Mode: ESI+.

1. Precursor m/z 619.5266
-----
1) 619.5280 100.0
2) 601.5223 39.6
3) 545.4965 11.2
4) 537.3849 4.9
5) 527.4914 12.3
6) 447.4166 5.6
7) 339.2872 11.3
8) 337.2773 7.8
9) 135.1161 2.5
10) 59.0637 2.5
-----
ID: Best ion formula, uncertain: C39H71O5+. Retention 7.7 min.

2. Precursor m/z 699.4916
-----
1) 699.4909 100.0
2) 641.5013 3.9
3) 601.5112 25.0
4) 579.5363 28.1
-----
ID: Probably PA 34:0, C37H73O8P, as [M+Na]+. Retention 7.6 min.

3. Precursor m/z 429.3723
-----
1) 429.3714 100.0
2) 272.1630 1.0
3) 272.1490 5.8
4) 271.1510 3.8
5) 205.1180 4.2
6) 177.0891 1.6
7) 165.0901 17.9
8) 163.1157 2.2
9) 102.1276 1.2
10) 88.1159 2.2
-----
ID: Ion formula C29H49O2+; adduct and structure open. A better scan would help confirm this. Retention 7.7 min.

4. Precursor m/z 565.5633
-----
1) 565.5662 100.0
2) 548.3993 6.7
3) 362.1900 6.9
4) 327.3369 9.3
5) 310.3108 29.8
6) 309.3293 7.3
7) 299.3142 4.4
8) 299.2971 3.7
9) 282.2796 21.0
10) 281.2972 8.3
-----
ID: Likely N-[2-(hexadecanoylamino)ethyl]octadecanamide, CCCCCCCCCCCCCCCCCC(=O)NCCNC(=O)CCCCCCCCCCCCCCC or a close isomer (C36H72N2O2, [M+H]+). Class: Fatty Acyls. A better scan would help confirm this. Retention 7.7 min.
Ranked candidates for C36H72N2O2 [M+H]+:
N-[2-(hexadecanoylamino)ethyl]octadecanamide, CCCCCCCCCCCCCCCCCC(=O)NCCNC(=O)CCCCCCCCCCCCCCC 0.74
none of these 0.26

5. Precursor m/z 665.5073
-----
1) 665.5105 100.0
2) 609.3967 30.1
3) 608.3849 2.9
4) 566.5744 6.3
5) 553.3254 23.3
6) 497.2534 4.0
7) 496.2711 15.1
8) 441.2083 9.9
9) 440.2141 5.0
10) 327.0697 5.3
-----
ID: Ion formula C41H70NaO5+; adduct and structure open. This ion alone may not settle the call. Retention 7.7 min.

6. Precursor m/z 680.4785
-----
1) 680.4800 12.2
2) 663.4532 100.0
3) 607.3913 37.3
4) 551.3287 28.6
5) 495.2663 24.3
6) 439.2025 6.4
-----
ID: Likely Tris(2,4-di-tert-butylphenyl)phosphate, CC(C)(C)c1ccc(OP(=O)(Oc2ccc(C(C)(C)C)cc2C(C)(C)C)Oc2ccc(C(C)(C)C)cc2C(C)(C)C)c(C(C)(C)C)c1 or a close isomer (C42H63O4P, [M+NH4]+). Class: Organic phosphoric acids and derivatives. Retention 7.6 min.
Ranked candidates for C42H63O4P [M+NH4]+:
Tris(2,4-di-tert-butylphenyl)phosphate, CC(C)(C)c1ccc(OP(=O)(Oc2ccc(C(C)(C)C)cc2C(C)(C)C)Oc2ccc(C(C)(C)C)cc2C(C)(C)C)c(C(C)(C)C)c1 0.44
tris(3,5-ditert-butylphenyl) phosphate, CC(C)(C)c1cc(OP(=O)(Oc2cc(C(C)(C)C)cc(C(C)(C)C)c2)Oc2cc(C(C)(C)C)cc(C(C)(C)C)c2)cc(C(C)(C)C)c1 0.04
none of these 0.52

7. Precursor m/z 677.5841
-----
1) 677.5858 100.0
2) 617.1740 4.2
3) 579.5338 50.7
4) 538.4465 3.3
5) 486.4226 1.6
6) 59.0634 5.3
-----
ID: Best ion formula, uncertain: C41H77N2O5+. This ion alone may not settle the call. Retention 7.7 min.

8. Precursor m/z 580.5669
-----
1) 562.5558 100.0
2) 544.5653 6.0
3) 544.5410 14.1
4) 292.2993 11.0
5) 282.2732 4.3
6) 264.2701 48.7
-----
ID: Fragments: 562.5558 C37H72NO2+, 264.2701 C18H34N+. A weak lead: Cer 37:1;O2, C37H73NO3, [M+H]+. Retention 7.7 min.

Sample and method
Species: Homo sapiens
Sample metadata: material: subcutaneous adipose tissue; treatment: one hour after acute exercise; method: QTOF positive mode
Data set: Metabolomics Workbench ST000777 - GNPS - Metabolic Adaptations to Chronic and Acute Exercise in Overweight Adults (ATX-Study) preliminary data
